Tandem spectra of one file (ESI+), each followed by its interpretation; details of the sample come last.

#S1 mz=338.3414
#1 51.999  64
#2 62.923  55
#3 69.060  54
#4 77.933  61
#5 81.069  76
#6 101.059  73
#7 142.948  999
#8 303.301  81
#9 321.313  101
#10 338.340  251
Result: Tentative composition C22H44NO+. Much of the strong signal is not assigned to this ion.

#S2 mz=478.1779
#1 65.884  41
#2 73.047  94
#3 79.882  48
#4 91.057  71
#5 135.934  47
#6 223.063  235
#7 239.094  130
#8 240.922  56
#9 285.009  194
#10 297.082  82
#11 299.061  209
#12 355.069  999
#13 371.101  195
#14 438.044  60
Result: Reads as siloxane background ion. (p = 0.95).

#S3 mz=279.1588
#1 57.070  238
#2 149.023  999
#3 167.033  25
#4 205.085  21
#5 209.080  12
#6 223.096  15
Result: Tentatively Dibutyl phthalate, CCCCOC(=O)c1ccccc1C(=O)OCCCC or a related isomer (C16H22O4, [M+H]+). Likely class: Benzene and substituted derivatives. (p = 0.55).
Annotated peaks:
- 149.023: C8H5O3+
- 57.070: C4H9+
Candidates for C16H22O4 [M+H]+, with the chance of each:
- Dibutyl phthalate, CCCCOC(=O)c1ccccc1C(=O)OCCCC, p=0.55
- Diisobutyl phthalate, CC(C)COC(=O)c1ccccc1C(=O)OCC(C)C, p=0.11
- other, p=0.34

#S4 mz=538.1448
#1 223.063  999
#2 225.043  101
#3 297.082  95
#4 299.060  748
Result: Reads as siloxane background ion. (p = 0.95).

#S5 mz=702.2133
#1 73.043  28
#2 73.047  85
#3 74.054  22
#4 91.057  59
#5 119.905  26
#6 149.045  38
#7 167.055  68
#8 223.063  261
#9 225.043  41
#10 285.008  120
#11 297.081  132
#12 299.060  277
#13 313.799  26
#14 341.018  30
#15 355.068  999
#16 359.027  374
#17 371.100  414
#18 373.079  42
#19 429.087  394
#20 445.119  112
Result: Reads as siloxane background ion. (p = 0.95).

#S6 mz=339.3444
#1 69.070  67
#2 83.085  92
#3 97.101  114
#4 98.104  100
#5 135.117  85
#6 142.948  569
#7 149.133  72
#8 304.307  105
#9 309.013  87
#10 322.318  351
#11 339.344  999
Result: Neutral losses: H2O + NH3 to 304.307. No formula scored well. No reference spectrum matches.

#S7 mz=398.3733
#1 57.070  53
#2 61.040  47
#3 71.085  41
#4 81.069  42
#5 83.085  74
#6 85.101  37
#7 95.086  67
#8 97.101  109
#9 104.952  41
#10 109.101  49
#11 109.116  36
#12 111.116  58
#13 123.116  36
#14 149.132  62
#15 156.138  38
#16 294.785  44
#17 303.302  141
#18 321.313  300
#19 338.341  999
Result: Tentative composition C23H48N3O2+. (p = 0.60).
Annotated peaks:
- 338.341: C22H44NO+
- 321.313: C22H41O+
- 303.302: C22H39+
- 149.132: C11H17+
- 111.116: C8H15+
- 109.101: C8H13+
- 97.101: C7H13+
- 95.086: C7H11+
- 83.085: C6H11+
- 81.069: C6H9+
- 71.085: C5H11+
- 57.070: C4H9+

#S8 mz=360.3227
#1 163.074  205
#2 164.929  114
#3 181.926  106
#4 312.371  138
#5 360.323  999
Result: Tentative composition C22H43NNaO+. This ion alone may not settle the call.

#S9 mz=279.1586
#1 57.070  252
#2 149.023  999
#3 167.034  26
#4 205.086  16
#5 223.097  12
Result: Tentatively Dibutyl phthalate, CCCCOC(=O)c1ccccc1C(=O)OCCCC or a related isomer (C16H22O4, [M+H]+). (p = 0.55).
Annotated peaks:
- 149.023: C8H5O3+
- 57.070: C4H9+
Candidates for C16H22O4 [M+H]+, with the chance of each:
- Dibutyl phthalate, CCCCOC(=O)c1ccccc1C(=O)OCCCC, p=0.55
- Diisobutyl phthalate, CC(C)COC(=O)c1ccccc1C(=O)OCC(C)C, p=0.11
- other, p=0.34

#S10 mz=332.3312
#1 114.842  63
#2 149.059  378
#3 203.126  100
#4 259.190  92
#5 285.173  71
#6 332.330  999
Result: Tentative composition C23H42N+.

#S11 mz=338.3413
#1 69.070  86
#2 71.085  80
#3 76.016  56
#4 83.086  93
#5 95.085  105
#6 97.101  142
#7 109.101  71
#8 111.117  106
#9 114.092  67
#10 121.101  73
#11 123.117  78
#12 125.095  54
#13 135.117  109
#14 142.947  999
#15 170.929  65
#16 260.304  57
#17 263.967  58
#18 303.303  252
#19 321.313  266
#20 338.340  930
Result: Tentative composition C22H44NO+.

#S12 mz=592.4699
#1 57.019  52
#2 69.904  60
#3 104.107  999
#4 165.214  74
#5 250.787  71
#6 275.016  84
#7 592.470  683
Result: Probably LPC O-24:1, C32H66NO6P, as [M+H]+. (p = 0.80).
Annotated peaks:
- 592.470: C32H67NO6P+ precursor
- 104.107: C5H14NO+

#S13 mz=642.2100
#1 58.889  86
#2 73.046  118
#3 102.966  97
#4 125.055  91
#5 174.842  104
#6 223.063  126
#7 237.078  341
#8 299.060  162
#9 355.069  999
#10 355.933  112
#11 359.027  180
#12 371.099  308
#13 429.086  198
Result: Reads as siloxane background ion. (p = 0.95).

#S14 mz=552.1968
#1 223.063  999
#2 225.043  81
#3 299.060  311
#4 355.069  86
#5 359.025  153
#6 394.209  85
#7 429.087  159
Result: Reads as siloxane background ion. (p = 0.95).

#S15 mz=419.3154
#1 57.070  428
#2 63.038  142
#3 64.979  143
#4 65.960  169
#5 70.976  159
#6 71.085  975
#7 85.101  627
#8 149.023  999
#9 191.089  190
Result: Tentative formulas, best first: C26H43O4+ 0.70. Top candidate: [M+H]+ of C26H42O4. Under C26H43O4+: fragment formulas: 149.023 C8H5O3+, 85.101 C6H13+, 71.085 C5H11+, 57.070 C4H9+. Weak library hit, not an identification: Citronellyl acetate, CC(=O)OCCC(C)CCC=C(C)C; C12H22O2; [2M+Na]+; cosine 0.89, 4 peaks.

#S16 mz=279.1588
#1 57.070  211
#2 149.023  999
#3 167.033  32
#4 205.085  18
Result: Tentatively Dibutyl phthalate, CCCCOC(=O)c1ccccc1C(=O)OCCCC or a related isomer (C16H22O4, [M+H]+). Likely class: Benzene and substituted derivatives. (p = 0.55).
Annotated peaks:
- 149.023: C8H5O3+
- 57.070: C4H9+
Candidates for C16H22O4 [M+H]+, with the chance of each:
- Dibutyl phthalate, CCCCOC(=O)c1ccccc1C(=O)OCCCC, p=0.55
- Diisobutyl phthalate, CC(C)COC(=O)c1ccccc1C(=O)OCC(C)C, p=0.11
- other, p=0.34

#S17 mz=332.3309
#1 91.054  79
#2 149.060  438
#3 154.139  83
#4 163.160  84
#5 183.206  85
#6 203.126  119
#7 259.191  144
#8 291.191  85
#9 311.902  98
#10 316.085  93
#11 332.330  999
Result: Tentative composition C23H42N+.

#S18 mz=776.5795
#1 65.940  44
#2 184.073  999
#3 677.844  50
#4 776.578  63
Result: Tentatively the lipid PC 34:1;O (C42H82NO9P, [M+H]+). (p = 0.58).
Annotated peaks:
- 776.578: C42H83NO9P+ precursor
- 184.073: C5H15NO4P+

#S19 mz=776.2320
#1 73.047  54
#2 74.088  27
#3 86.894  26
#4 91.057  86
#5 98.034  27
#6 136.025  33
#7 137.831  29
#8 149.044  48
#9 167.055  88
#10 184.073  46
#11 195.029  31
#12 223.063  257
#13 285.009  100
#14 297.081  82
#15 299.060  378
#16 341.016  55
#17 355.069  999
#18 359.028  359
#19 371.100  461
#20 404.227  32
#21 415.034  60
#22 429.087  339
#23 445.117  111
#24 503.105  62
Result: Reads as siloxane background ion. (p = 0.95).

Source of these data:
Species: Homo sapiens
MS platform: Thermo Q Exactive Orbitrap
Study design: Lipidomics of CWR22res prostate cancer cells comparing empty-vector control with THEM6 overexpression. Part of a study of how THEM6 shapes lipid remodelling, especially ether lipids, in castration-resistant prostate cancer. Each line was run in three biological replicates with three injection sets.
Strain: CWR22res
Material: prostate cancer cells
Genotype: empty vector control
Extract: butanol-methanol 1:1
This injection: condition: CWR22res_EV
Project: THEM6-mediated lipid remodelling sustains stress resistance in cancer (Part 3)
